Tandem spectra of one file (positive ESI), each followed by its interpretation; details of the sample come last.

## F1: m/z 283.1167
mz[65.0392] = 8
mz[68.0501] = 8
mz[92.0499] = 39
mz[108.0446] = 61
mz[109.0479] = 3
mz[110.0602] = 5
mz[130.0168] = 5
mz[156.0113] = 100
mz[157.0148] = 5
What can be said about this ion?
Fragments with one fitting formula: 108.0446 C6H6NO+, 92.0499 C6H6N+, 68.0501 C4H6N+, 65.0392 C5H5+. No formula scored well. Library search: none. Observed at 137 s.

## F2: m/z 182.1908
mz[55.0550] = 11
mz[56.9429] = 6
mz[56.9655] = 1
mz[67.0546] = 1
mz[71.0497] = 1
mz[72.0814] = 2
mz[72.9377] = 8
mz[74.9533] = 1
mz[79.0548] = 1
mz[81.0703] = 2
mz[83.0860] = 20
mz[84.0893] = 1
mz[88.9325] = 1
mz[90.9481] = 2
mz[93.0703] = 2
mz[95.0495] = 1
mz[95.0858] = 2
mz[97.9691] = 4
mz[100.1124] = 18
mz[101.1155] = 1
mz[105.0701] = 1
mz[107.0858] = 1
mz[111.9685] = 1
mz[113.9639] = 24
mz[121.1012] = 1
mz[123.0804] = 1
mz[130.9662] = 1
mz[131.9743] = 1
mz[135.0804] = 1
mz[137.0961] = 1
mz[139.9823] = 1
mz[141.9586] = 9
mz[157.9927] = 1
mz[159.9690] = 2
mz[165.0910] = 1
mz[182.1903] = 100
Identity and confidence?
The ion is C12H24N+. Observed at 138 s.

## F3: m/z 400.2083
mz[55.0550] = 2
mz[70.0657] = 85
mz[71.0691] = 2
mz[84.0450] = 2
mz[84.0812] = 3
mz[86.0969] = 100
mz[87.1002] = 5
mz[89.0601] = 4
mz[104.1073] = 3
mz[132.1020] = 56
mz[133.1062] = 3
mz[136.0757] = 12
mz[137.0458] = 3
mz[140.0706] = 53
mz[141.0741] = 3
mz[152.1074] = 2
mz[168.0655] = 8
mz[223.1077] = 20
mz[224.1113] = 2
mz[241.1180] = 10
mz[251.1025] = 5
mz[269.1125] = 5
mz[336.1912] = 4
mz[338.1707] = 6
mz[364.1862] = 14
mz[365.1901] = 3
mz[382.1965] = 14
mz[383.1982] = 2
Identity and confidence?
Fragments with one fitting formula: 86.0969 C5H12N+, 70.0657 C4H8N+. Tentative formulas, best first: C18H30N3O7+ (score 0.14, explains 82%). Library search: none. Observed at 138 s.

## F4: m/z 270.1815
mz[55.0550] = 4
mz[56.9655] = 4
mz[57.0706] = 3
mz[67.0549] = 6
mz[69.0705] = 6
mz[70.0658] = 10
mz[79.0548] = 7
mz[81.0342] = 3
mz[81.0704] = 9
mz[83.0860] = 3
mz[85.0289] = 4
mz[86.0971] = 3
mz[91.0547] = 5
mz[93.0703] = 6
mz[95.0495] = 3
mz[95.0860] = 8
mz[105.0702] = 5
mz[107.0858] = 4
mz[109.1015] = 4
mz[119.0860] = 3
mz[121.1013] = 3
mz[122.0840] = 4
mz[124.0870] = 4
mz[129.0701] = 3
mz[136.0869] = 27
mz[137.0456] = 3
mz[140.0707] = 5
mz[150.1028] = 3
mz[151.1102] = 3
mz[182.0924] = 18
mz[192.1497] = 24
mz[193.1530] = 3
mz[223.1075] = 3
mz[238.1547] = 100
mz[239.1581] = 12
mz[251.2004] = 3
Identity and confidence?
Fragments with one fitting formula: 136.0869 C7H10N3+, 95.0860 C7H11+, 93.0703 C7H9+, 91.0547 C7H7+, 81.0704 C6H9+, 79.0548 C6H7+, 70.0658 C4H8N+, 69.0705 C5H9+, 67.0549 C5H7+. Tentative formulas, best first: C13H24N3O3+ (score 0.12, explains 95%). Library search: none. Observed at 138 s.

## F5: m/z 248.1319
mz[55.0550] = 16 "C4H7+"
mz[56.9656] = 13
mz[57.0342] = 17 "C3H5O+"
mz[57.0706] = 9 "C4H9+"
mz[59.0498] = 11 "C3H7O+"
mz[67.0549] = 38 "C5H7+"
mz[69.0705] = 18 "C5H9+"
mz[70.0656] = 9 "C4H8N+"
mz[76.0220] = 11 "C2H6NS+"
mz[79.0548] = 20 "C6H7+"
mz[81.0340] = 13 "C5H5O+"
mz[81.0703] = 17 "C6H9+"
mz[85.0289] = 14 "C4H5O2+"
mz[89.0059] = 13 "C3H5OS+"
mz[91.0547] = 24 "C7H7+"
mz[93.0703] = 16 "C7H9+"
mz[95.0496] = 9 "C6H7O+"
mz[95.0858] = 12 "C7H11+"
mz[105.0703] = 15 "C8H9+"
mz[107.0495] = 12 "C7H7O+"
mz[107.0859] = 12 "C8H11+"
mz[109.0651] = 9 "C7H9O+"
mz[109.1015] = 22 "C8H13+"
mz[115.0757] = 10 "C6H11O2+"
mz[117.0701] = 12 "C9H9+"
mz[119.0854] = 10 "C9H11+"
mz[122.0271] = 67 "C3H8NO2S+"
mz[124.0870] = 53
mz[127.1118] = 37 "C8H15O+"
mz[129.0698] = 15 "C10H9+"
mz[131.0856] = 10 "C10H11+"
mz[133.0646] = 9 "C9H9O+"
mz[137.0457] = 12
mz[143.0853] = 10 "C11H11+"
mz[159.0837] = 100 "C8H15OS+ loss of C3H7NO2"
mz[248.1300] = 19 "C11H22NO3S+ (precursor)"
Which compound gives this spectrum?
Ion formula probably C11H22NO3S+. This scan alone may not settle the call. Observed at 139 s.
Possible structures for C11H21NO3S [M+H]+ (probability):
  CCCCCC(=O)CCSCC(N)C(=O)O (in silico) (10%)
  not listed (90%)

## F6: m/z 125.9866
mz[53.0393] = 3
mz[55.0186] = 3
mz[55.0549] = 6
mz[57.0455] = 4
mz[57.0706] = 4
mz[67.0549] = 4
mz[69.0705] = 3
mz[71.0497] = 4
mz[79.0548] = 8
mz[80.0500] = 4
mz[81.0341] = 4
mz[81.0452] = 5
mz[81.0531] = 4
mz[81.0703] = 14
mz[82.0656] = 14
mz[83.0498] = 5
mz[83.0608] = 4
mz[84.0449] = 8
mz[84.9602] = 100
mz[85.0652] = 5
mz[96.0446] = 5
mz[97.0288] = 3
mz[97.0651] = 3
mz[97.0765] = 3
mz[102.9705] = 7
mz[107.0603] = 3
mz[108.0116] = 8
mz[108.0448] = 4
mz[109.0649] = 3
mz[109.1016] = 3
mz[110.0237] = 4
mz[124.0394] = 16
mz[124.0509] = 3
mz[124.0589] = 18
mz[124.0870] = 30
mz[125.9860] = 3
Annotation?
No formula scored well. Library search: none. Observed at 139 s.

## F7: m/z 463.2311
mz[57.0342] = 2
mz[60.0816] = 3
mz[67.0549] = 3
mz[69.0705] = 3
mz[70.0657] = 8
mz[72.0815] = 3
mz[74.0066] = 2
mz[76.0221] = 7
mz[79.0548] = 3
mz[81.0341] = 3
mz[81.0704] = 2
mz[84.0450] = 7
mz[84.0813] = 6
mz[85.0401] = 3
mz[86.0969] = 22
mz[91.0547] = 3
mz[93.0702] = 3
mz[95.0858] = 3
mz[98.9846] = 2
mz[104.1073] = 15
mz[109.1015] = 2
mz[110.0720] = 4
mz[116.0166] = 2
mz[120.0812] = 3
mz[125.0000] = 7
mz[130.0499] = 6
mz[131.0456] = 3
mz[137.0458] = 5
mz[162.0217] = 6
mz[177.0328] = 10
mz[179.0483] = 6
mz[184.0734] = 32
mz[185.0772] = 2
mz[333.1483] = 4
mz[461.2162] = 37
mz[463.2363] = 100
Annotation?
Fragments with one fitting formula: 130.0499 C5H8NO3+, 120.0812 C8H10N+, 109.1015 C8H13+, 104.1073 C5H14NO+, 95.0858 C7H11+, 93.0702 C7H9+, 91.0547 C7H7+, 86.0969 C5H12N+, 85.0401 C3H5N2O+, 84.0813 C5H10N+, 84.0450 C4H6NO+, 81.0704 C6H9+, 81.0341 C5H5O+, 79.0548 C6H7+, 72.0815 C4H10N+, 70.0657 C4H8N+, 69.0705 C5H9+, 67.0549 C5H7+, 60.0816 C3H10N+, 57.0342 C3H5O+. No formula scored well. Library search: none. Observed at 140 s.

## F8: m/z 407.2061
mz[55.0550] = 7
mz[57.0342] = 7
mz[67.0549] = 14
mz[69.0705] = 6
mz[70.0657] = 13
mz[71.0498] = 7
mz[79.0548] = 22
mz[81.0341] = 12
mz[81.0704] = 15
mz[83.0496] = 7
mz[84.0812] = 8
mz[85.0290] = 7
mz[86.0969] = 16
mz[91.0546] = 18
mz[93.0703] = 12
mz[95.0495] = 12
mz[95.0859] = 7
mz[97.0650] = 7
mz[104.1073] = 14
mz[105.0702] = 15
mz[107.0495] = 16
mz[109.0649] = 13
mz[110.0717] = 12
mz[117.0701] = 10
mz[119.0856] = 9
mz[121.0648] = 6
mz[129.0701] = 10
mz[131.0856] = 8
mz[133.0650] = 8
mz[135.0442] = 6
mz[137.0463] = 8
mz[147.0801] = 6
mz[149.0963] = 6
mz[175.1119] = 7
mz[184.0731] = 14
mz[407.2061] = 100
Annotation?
Fragments with one fitting formula: 137.0463 C5H5N4O+, 131.0856 C10H11+, 129.0701 C10H9+, 119.0856 C9H11+, 117.0701 C9H9+, 110.0717 C5H8N3+, 109.0649 C7H9O+, 107.0495 C7H7O+, 105.0702 C8H9+, 104.1073 C5H14NO+, 97.0650 C6H9O+, 95.0859 C7H11+, 95.0495 C6H7O+, 93.0703 C7H9+, 91.0546 C7H7+, 86.0969 C5H12N+, 85.0290 C4H5O2+, 84.0812 C5H10N+, 83.0496 C5H7O+, 81.0704 C6H9+, 81.0341 C5H5O+, 79.0548 C6H7+, 71.0498 C4H7O+, 70.0657 C4H8N+, 69.0705 C5H9+, 67.0549 C5H7+, 57.0342 C3H5O+, 55.0550 C4H7+. No formula scored well. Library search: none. Observed at 140 s.

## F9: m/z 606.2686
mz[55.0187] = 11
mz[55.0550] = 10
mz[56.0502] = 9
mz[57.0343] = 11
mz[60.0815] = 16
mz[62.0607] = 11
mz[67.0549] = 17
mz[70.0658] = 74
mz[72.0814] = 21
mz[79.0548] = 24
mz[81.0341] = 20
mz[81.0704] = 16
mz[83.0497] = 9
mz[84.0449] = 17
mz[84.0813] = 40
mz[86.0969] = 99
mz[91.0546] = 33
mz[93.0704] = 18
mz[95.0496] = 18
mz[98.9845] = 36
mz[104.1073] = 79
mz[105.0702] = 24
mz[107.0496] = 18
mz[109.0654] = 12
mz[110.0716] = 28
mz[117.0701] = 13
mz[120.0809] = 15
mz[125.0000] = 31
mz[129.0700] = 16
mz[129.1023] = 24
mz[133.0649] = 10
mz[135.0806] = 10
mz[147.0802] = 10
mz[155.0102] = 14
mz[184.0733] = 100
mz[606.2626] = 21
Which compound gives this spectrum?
Fragments with one fitting formula: 129.0700 C10H9+, 120.0809 C8H10N+, 117.0701 C9H9+, 110.0716 C5H8N3+, 109.0654 C7H9O+, 107.0496 C7H7O+, 105.0702 C8H9+, 104.1073 C5H14NO+, 95.0496 C6H7O+, 93.0704 C7H9+, 91.0546 C7H7+, 86.0969 C5H12N+, 84.0813 C5H10N+, 84.0449 C4H6NO+, 83.0497 C5H7O+, 81.0704 C6H9+, 81.0341 C5H5O+, 79.0548 C6H7+, 72.0814 C4H10N+, 70.0658 C4H8N+, 67.0549 C5H7+, 62.0607 C2H8NO+, 60.0815 C3H10N+, 57.0343 C3H5O+, 56.0502 C3H6N+, 55.0550 C4H7+, 55.0187 C3H3O+. No formula scored well. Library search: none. Observed at 140 s.

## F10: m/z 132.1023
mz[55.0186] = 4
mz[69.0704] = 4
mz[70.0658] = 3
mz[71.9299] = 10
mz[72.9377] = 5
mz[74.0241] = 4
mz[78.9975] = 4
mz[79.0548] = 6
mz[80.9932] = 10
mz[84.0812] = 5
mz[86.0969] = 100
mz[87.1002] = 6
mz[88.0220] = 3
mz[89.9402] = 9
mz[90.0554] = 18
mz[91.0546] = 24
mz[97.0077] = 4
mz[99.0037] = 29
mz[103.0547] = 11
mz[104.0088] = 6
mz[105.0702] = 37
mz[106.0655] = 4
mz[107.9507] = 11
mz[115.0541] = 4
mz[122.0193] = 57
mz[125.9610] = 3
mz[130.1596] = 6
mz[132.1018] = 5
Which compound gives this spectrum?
C6H14NO2+; most likely C6H13NO2 as [M+H]+. No structure assigned. Much of the strong signal is not assigned to this ion. Observed at 141 s.

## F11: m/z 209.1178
mz[55.0186] = 17 "C3H3O+"
mz[55.0550] = 21 "C4H7+"
mz[56.9655] = 31
mz[57.0342] = 23 "C3H5O+"
mz[67.0548] = 38 "C5H7+"
mz[69.0705] = 19 "C5H9+"
mz[73.0654] = 58 "C4H9O+"
mz[79.0548] = 44 "C6H7+"
mz[81.0341] = 22 "C5H5O+"
mz[81.0704] = 53 "C6H9+"
mz[83.0497] = 18 "C5H7O+"
mz[84.9602] = 100
mz[91.0546] = 46 "C7H7+"
mz[93.0703] = 45 "C7H9+"
mz[95.0496] = 30 "C6H7O+"
mz[95.0859] = 25 "C7H11+"
mz[105.0702] = 45 "C8H9+"
mz[107.0494] = 25 "C7H7O+"
mz[107.0858] = 25 "C8H11+"
mz[109.0650] = 23 "C7H9O+"
mz[117.0702] = 20 "C9H9+ loss of C3H8O3"
mz[119.0857] = 30 "C9H11+ loss of C3H6O3"
mz[121.1012] = 18 "C9H13+ loss of C3H4O3"
mz[125.9864] = 20
mz[131.0860] = 17 "C10H11+ loss of C2H6O3"
mz[135.0807] = 17 "C9H11O+ loss of C3H6O2"
mz[145.1009] = 24 "C11H13+ loss of CH2O2 + H2O"
mz[147.0803] = 35 "C10H11O+ loss of C2H6O2"
mz[149.0600] = 24 "C9H9O2+ loss of C3H8O"
mz[149.0961] = 28 "C10H13O+ loss of C2H4O2"
mz[166.0864] = 22
mz[167.9767] = 19
mz[184.9691] = 28
mz[185.9875] = 20
mz[191.1065] = 36 "C12H15O2+ loss of H2O"
mz[209.1156] = 34 "C12H17O3+ (precursor)"
What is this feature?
The ion is C12H17O3+. This scan alone may not settle the call. Observed at 141 s.

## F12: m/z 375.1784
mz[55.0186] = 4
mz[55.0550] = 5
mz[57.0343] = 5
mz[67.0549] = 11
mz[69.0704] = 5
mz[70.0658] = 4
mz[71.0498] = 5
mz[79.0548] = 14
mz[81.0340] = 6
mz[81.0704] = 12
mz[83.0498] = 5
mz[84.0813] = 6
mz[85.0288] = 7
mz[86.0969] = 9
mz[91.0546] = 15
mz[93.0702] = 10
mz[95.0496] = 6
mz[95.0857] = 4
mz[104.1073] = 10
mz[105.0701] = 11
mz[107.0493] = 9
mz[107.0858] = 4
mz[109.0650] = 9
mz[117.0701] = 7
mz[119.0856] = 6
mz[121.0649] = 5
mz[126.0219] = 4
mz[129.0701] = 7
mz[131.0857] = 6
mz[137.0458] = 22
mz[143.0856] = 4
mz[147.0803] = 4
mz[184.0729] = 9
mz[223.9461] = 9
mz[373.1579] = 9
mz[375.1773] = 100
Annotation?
Fragments with one fitting formula: 143.0856 C11H11+, 131.0857 C10H11+, 129.0701 C10H9+, 119.0856 C9H11+, 117.0701 C9H9+, 109.0650 C7H9O+, 107.0858 C8H11+, 107.0493 C7H7O+, 105.0701 C8H9+, 104.1073 C5H14NO+, 95.0857 C7H11+, 95.0496 C6H7O+, 93.0702 C7H9+, 91.0546 C7H7+, 86.0969 C5H12N+, 85.0288 C4H5O2+, 84.0813 C5H10N+, 83.0498 C5H7O+, 81.0704 C6H9+, 81.0340 C5H5O+, 79.0548 C6H7+, 71.0498 C4H7O+, 70.0658 C4H8N+, 69.0704 C5H9+, 67.0549 C5H7+, 57.0343 C3H5O+, 55.0550 C4H7+, 55.0186 C3H3O+. No formula scored well. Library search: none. Observed at 141 s.

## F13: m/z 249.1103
mz[55.0186] = 13 "C3H3O+"
mz[55.0550] = 15 "C4H7+"
mz[56.9655] = 23
mz[57.0343] = 18 "C3H5O+"
mz[59.0499] = 37 "C3H7O+"
mz[67.0549] = 32 "C5H7+"
mz[69.0706] = 22 "C5H9+"
mz[79.0547] = 35 "C6H7+"
mz[81.0340] = 19 "C5H5O+"
mz[81.0704] = 31 "C6H9+"
mz[83.0498] = 14 "C5H7O+"
mz[85.0290] = 12 "C4H5O2+"
mz[91.0547] = 47 "C7H7+"
mz[93.0703] = 31 "C7H9+"
mz[95.0495] = 17 "C6H7O+"
mz[95.0860] = 14 "C7H11+"
mz[105.0701] = 36 "C8H9+"
mz[107.0493] = 21 "C7H7O+"
mz[107.0860] = 16 "C8H11+"
mz[109.0651] = 15 "C7H9O+"
mz[117.0701] = 23 "C9H9+"
mz[119.0855] = 18 "C9H11+"
mz[122.0271] = 18
mz[124.0870] = 73
mz[127.1119] = 11 "C8H15O+"
mz[129.0701] = 26 "C10H9+"
mz[131.0855] = 19 "C10H11+"
mz[133.1011] = 12 "C10H13+"
mz[137.0459] = 24
mz[143.0855] = 22 "C11H11+"
mz[147.0806] = 12 "C10H11O+"
mz[159.0833] = 32
mz[175.0754] = 13 "C11H11O2+ loss of CH7NaO2"
mz[189.0912] = 15 "C12H13O2+ loss of H5NaO2"
mz[247.1308] = 11
mz[249.1095] = 100 "C12H18NaO4+ (precursor)"
Best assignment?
Ion formula probably C12H18NaO4+. This ion alone may not settle the call. Observed at 141 s.

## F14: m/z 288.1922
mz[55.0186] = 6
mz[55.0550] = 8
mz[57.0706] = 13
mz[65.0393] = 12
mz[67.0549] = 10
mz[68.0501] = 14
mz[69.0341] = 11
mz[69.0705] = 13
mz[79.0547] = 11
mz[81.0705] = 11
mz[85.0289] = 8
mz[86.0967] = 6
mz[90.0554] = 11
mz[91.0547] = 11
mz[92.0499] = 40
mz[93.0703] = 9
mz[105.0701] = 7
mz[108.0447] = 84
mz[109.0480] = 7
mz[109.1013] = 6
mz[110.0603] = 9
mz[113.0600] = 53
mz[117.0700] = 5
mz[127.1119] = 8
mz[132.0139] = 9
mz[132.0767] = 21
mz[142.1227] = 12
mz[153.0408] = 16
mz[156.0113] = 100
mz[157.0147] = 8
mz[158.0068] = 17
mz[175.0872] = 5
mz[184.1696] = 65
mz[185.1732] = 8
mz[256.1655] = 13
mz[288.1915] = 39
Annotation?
Fragments with one fitting formula: 127.1119 C8H15O+, 113.0600 C6H9O2+, 110.0603 C6H8NO+, 109.1013 C8H13+, 108.0447 C6H6NO+, 105.0701 C8H9+, 93.0703 C7H9+, 92.0499 C6H6N+, 91.0547 C7H7+, 90.0554 C3H8NO2+, 86.0967 C5H12N+, 85.0289 C4H5O2+, 81.0705 C6H9+, 79.0547 C6H7+, 69.0705 C5H9+, 69.0341 C4H5O+, 68.0501 C4H6N+, 67.0549 C5H7+, 65.0393 C5H5+, 57.0706 C4H9+, 55.0550 C4H7+, 55.0186 C3H3O+. No formula scored well. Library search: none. Observed at 141 s.

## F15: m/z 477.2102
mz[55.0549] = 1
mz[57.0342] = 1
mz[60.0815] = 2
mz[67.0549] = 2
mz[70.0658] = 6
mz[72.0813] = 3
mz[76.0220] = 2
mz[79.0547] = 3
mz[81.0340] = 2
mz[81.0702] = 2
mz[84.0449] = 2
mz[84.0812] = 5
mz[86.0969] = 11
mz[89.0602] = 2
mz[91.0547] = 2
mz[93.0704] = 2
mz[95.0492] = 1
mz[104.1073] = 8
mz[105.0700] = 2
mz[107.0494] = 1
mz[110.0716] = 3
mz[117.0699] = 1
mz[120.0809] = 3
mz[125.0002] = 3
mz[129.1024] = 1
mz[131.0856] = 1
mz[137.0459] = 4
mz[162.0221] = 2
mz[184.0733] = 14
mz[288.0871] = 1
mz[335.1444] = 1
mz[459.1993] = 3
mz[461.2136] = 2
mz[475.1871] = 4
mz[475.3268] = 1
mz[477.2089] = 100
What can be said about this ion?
Fragments with one fitting formula: 131.0856 C10H11+, 120.0809 C8H10N+, 117.0699 C9H9+, 110.0716 C5H8N3+, 107.0494 C7H7O+, 105.0700 C8H9+, 104.1073 C5H14NO+, 93.0704 C7H9+, 91.0547 C7H7+, 89.0602 C4H9O2+, 86.0969 C5H12N+, 84.0812 C5H10N+, 84.0449 C4H6NO+, 81.0702 C6H9+, 81.0340 C5H5O+, 79.0547 C6H7+, 72.0813 C4H10N+, 70.0658 C4H8N+, 67.0549 C5H7+, 60.0815 C3H10N+, 57.0342 C3H5O+, 55.0549 C4H7+. Tentative formulas, best first: C24H30N4NaO5+ (score 0.09, explains 87%). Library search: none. Observed at 142 s.

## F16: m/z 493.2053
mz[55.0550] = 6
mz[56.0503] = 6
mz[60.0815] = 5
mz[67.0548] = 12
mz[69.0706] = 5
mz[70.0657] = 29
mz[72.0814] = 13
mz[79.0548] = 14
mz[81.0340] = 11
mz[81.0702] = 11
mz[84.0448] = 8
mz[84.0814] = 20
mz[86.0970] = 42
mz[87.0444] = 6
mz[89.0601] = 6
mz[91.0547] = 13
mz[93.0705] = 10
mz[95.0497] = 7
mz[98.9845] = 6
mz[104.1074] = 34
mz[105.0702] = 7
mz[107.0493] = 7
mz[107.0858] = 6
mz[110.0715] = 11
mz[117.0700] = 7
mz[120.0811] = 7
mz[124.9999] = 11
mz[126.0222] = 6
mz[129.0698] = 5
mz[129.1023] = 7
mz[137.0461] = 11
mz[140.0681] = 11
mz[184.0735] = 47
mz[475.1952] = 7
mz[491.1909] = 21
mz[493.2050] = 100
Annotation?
Precursor loses H2O to 475.1952. Fragments with one fitting formula: 137.0461 C5H5N4O+, 129.0698 C10H9+, 120.0811 C8H10N+, 117.0700 C9H9+, 110.0715 C5H8N3+, 107.0858 C8H11+, 107.0493 C7H7O+, 105.0702 C8H9+, 104.1074 C5H14NO+, 95.0497 C6H7O+, 93.0705 C7H9+, 91.0547 C7H7+, 89.0601 C4H9O2+, 87.0444 C4H7O2+, 86.0970 C5H12N+, 84.0814 C5H10N+, 84.0448 C4H6NO+, 81.0702 C6H9+, 81.0340 C5H5O+, 79.0548 C6H7+, 72.0814 C4H10N+, 70.0657 C4H8N+, 69.0706 C5H9+, 67.0548 C5H7+, 60.0815 C3H10N+, 56.0503 C3H6N+, 55.0550 C4H7+. Tentative formulas, best first: C24H30N4NaO6+ (score 0.09, explains 100%). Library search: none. Observed at 142 s.

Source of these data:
Source: Mus musculus
MS platform: Q Exactive
Preparation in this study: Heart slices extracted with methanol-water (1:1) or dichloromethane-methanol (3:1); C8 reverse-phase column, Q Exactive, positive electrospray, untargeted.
Sample: latitude and longitude as deposited: 35.19 N, 97.44 W; material: heart slices; extract: methanol-water (1:1); method: C8 column, positive mode, Q Exactive
Title: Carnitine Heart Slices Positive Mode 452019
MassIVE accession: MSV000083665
